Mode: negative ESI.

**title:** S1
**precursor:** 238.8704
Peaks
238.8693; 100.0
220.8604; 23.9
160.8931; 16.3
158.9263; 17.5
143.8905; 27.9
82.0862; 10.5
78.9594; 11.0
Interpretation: Likely inorganic or metal-containing ion. Estimated probability 0.80. Observed at 15.5 min. CE 77.

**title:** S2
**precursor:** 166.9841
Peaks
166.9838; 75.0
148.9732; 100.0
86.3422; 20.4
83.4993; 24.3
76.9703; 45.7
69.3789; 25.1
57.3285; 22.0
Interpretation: Likely inorganic or metal-containing ion. Estimated probability 0.80. Observed at 15.5 min. CE 77.

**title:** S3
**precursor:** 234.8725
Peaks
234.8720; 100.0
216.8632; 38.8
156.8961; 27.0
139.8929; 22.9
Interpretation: Likely inorganic or metal-containing ion. Estimated probability 0.80. Observed at 15.5 min. CE 77.

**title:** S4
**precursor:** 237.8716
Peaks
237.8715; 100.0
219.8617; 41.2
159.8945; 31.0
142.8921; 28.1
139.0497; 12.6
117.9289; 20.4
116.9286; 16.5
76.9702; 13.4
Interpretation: Likely inorganic or metal-containing ion. Estimated probability 0.80. Observed at 15.5 min. CE 77.

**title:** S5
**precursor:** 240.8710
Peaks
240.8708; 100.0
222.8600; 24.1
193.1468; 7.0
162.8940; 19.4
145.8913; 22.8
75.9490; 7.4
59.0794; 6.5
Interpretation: Likely inorganic or metal-containing ion. This scan alone may not settle the call. Estimated probability 0.78. Observed at 15.5 min. CE 77.

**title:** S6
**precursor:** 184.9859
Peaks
96.9699; 48.2 [H2O4P-]
95.3997; 14.4
78.9592; 100.0 [O3P-]
47.8391; 13.5
45.9557; 14.7
45.6055; 13.8
44.5279; 13.5
Interpretation: Likely formula C3H7O7P ([M-H]-, ion C3H6O7P-). Estimated probability 0.99. Observed at 15.5 min. CE 77.
Ranked candidates for C3H7O7P [M-H]-: 2-phosphoglyceric acid, O=C(O)C(CO)OP(=O)(O)O, p=29%; 3-phosphoglyceric acid, O=C(O)C(O)COP(=O)(O)O, p=29%; phosphono 2,3-dihydroxypropanoate, O=C(OP(=O)(O)O)C(O)CO, p=10%; other, p=32%

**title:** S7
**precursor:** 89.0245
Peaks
89.0248; 100.0 [C3H5O3- (precursor)]
80.3012; 8.6
78.3217; 8.3
57.8637; 9.4
48.2254; 8.7
43.0190; 44.6 [C2H3O-]
Interpretation: The ion is C3H5O3-. This scan alone may not settle the call. Estimated probability 0.98. Observed at 15.5 min. CE 77.

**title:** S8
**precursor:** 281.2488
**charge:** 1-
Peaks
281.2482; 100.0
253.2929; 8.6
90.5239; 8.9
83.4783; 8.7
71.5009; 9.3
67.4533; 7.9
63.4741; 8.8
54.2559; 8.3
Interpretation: The ion is C18H33O2-. This scan alone may not settle the call. Observed at 15.5 min. CE 77.

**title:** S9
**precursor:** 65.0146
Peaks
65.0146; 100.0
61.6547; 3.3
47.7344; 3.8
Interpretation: The ion is C3HN2-. This scan alone may not settle the call. Observed at 15.5 min. CE 77.

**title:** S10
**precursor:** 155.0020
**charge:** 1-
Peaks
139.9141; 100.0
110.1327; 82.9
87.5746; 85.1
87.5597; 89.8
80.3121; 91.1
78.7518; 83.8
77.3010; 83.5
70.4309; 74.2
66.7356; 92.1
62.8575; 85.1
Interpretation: Tentative composition C3H7O5S-. This scan alone may not settle the call. Some main peaks are unassigned, so the spectrum may be mixed. Observed at 15.5 min. CE 77.

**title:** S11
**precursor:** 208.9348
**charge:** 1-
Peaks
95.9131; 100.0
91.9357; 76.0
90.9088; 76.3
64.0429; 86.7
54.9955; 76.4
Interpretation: Likely inorganic or metal-containing ion. Estimated probability 0.65. Observed at 15.5 min. CE 77.

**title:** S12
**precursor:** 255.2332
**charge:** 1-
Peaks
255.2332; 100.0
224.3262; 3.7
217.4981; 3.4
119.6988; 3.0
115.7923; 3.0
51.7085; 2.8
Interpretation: The ion is C16H31O2-. This scan alone may not settle the call. Observed at 15.5 min. CE 77.

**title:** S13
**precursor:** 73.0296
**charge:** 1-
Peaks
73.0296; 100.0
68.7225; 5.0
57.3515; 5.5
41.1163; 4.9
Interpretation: Tentative composition C3H5O2-. This scan alone may not settle the call. Observed at 15.5 min. CE 77.

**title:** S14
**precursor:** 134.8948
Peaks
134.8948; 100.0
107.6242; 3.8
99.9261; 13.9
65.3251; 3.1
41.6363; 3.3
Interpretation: Likely inorganic or metal-containing ion. This scan alone may not settle the call. Estimated probability 0.78. Observed at 15.5 min. CE 77.

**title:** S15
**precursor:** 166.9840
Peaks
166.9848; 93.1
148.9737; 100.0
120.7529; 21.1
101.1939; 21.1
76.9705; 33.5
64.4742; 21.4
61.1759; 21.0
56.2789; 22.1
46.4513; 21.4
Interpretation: Likely inorganic or metal-containing ion. Estimated probability 0.80. Observed at 15.5 min. CE 77.

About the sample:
Instrument: Thermo Orbitrap Exploris 240
Run type: pooled QC
Sample: material: Bacterial cells
Title: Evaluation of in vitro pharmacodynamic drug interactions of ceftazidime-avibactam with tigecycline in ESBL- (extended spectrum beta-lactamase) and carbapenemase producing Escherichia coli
